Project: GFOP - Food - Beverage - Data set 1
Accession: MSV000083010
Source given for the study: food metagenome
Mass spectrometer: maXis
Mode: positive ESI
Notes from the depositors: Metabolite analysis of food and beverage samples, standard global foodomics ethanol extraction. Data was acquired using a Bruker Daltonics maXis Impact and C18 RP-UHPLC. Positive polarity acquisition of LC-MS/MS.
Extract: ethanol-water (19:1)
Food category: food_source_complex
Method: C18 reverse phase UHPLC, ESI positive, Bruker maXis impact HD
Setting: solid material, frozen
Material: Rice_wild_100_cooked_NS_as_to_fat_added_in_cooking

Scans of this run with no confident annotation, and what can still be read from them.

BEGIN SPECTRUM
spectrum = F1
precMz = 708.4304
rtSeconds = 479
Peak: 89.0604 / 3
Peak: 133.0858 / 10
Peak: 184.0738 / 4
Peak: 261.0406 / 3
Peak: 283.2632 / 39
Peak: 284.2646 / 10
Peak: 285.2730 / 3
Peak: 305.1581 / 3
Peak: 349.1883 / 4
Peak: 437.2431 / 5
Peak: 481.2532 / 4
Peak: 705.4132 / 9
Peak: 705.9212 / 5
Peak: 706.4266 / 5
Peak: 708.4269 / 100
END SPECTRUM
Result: Small ions: 133.0858 C6H13O3+, 89.0604 C4H9O2+.

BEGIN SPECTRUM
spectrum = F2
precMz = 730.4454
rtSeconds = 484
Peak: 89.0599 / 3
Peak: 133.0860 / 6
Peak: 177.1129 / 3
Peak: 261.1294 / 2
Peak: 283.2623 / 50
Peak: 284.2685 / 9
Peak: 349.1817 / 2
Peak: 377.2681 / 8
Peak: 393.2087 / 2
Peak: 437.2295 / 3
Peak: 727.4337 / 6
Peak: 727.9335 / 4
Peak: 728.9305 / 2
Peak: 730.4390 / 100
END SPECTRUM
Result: Small ions: 133.0860 C6H13O3+, 89.0599 C4H9O2+.

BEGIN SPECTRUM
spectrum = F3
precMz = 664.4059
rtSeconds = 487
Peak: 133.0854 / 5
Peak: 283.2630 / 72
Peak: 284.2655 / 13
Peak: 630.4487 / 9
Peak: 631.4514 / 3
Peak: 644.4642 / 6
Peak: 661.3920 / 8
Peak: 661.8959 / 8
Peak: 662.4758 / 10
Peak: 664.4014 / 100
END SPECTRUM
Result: Ranked ion formulas (unconfirmed): C36H58NO10+ 0.12.

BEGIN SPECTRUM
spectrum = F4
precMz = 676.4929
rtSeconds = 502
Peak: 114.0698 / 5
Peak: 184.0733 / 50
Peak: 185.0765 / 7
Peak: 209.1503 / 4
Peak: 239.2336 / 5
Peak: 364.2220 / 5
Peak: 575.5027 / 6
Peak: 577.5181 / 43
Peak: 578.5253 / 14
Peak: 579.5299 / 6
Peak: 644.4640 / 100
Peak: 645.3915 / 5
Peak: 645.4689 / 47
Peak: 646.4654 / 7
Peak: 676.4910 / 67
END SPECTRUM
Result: Fragment formulas: 644.4640 C35H67NO7P+, 184.0733 C5H15NO4P+. Tentative composition C36H71NO8P+. (p = 0.64)

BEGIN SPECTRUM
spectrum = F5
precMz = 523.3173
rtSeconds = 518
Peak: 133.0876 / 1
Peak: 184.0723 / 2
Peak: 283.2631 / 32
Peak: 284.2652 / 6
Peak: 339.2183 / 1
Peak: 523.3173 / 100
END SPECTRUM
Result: Ranked ion formulas (unconfirmed): C31H43N2O5+ 0.31.

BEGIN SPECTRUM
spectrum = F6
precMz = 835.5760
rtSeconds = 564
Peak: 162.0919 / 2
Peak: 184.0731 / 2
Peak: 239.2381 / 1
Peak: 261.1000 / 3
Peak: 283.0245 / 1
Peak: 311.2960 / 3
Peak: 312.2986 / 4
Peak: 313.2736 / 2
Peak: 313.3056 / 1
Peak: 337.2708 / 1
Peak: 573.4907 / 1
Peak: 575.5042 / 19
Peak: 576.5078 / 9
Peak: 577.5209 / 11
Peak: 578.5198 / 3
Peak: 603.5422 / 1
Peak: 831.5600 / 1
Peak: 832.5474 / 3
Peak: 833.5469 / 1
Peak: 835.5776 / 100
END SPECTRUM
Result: The ion is C42H84NaO14+. This ion alone may not settle the call.

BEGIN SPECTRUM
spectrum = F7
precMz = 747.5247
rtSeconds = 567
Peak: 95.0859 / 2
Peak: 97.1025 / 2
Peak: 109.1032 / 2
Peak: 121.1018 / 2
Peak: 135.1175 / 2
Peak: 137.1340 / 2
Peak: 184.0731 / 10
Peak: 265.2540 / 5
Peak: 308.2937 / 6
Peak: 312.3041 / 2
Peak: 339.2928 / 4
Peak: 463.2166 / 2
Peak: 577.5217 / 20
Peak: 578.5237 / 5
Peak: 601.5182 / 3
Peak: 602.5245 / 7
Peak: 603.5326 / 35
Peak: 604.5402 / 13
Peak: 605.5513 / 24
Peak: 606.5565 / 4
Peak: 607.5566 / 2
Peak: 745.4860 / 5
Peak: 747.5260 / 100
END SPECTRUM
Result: Small ions: 135.1175 C10H15+, 121.1018 C9H13+, 95.0859 C7H11+.

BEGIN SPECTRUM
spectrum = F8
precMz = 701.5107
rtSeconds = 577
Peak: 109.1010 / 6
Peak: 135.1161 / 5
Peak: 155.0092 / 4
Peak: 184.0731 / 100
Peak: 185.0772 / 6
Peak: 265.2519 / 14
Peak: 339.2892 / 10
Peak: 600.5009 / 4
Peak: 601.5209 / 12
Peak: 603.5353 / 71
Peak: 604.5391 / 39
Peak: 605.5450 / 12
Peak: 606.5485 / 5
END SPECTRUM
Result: Neutral losses: H3PO4 to 603.5353. Small ions: 109.1010 C8H13+.

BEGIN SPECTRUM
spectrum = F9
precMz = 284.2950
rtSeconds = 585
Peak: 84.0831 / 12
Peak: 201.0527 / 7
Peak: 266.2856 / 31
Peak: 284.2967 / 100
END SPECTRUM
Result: Neutral losses: H2O to 266.2856. The ion is C18H38NO+.

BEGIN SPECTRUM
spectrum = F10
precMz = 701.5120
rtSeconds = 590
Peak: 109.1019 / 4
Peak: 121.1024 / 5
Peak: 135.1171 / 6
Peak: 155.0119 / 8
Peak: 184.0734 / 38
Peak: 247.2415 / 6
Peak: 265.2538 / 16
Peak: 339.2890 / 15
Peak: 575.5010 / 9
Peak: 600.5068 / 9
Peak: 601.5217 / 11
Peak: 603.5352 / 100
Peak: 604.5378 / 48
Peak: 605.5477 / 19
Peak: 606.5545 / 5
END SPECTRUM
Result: Neutral losses: H3PO4 to 603.5352. Small ions: 135.1171 C10H15+.

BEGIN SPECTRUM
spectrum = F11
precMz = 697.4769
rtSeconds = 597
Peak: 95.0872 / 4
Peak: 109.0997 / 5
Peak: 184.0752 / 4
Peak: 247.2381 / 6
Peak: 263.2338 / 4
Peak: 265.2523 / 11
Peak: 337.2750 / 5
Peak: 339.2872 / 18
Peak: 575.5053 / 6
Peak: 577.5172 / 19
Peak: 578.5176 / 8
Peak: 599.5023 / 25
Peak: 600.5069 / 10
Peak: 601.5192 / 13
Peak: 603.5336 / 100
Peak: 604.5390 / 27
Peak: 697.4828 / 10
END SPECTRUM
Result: Tentative composition C39H70O8P+. This scan alone may not settle the call. Much of the strong signal is not assigned to this ion.

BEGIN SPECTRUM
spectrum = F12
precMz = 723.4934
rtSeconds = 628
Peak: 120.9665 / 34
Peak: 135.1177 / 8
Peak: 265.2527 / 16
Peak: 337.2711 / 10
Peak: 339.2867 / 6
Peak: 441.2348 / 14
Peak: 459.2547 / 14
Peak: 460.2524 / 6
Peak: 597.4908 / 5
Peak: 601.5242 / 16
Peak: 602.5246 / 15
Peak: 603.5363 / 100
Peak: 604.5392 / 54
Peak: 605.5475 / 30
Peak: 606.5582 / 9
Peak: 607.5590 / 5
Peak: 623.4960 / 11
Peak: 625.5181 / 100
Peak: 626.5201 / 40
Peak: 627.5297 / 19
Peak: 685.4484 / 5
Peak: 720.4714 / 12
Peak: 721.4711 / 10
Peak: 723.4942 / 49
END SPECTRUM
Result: Neutral losses: H3PO4 to 625.5181. C39H73NaO8P+; most likely C39H73O8P as [M+Na]+. No structure assigned.

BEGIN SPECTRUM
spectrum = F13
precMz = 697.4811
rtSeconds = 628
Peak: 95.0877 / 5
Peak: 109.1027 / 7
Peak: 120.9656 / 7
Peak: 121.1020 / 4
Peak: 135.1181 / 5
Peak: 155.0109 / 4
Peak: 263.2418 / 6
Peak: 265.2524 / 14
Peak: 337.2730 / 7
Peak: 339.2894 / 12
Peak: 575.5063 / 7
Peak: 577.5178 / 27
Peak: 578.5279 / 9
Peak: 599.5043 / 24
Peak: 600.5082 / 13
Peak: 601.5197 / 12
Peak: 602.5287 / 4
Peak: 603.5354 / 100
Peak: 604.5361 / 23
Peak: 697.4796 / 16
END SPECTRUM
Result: Neutral losses: H3PO4 to 599.5043. The ion is C39H70O8P+. This scan alone may not settle the call. Much of the strong signal is not assigned to this ion.

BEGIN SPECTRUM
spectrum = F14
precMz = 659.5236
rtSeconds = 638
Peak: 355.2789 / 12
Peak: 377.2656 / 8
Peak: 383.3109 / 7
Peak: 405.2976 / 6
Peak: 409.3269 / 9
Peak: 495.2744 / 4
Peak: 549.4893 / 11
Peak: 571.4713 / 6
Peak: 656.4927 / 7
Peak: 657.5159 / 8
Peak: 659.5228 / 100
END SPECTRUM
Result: Tentative composition C39H72NaO6+. This scan alone may not settle the call.

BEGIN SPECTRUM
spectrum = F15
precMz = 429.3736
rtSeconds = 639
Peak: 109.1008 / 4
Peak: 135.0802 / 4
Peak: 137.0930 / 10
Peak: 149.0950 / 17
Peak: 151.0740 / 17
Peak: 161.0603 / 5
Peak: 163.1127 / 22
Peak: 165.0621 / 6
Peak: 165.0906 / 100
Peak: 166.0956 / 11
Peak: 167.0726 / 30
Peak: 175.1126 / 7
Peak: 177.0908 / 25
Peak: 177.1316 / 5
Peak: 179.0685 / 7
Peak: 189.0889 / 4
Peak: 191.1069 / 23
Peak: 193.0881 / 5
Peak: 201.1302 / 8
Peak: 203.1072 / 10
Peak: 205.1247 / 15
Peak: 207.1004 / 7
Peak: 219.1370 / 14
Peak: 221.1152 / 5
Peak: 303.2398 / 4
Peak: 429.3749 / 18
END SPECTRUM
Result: The ion is C29H49O2+. This scan alone may not settle the call. (p = 0.95)

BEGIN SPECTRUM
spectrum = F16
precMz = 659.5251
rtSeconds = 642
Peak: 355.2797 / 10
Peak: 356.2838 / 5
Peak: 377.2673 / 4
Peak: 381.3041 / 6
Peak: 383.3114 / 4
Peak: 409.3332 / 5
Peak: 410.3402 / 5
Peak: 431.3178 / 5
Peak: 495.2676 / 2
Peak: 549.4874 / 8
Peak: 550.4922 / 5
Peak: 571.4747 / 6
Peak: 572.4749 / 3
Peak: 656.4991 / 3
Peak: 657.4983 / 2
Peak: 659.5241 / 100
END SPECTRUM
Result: Tentative composition C39H72NaO6+. This scan alone may not settle the call.

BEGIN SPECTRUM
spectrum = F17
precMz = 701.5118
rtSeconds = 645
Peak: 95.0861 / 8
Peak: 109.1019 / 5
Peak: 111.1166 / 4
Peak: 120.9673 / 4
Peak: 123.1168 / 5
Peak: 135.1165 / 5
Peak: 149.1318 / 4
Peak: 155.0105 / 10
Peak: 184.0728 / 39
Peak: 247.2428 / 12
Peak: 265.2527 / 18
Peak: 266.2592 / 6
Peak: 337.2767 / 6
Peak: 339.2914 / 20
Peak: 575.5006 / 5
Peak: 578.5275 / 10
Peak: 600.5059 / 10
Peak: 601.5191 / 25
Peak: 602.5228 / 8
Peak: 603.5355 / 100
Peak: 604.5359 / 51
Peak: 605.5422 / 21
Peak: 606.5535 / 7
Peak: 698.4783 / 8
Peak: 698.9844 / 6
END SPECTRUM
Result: Neutral losses: H3PO4 to 603.5355. Small ions: 135.1165 C10H15+, 123.1168 C9H15+, 109.1019 C8H13+, 95.0861 C7H11+.

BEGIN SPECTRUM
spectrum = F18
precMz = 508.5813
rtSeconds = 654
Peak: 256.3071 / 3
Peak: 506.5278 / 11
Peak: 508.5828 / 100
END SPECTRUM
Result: The ion is C35H74N+. This scan alone may not settle the call.

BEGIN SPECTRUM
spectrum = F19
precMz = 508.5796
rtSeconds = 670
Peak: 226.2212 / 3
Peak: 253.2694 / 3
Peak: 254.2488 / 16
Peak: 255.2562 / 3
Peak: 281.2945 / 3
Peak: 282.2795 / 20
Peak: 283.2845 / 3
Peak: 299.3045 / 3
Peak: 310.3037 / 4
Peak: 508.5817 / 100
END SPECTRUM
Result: Tentative composition C35H74N+. This scan alone may not settle the call.
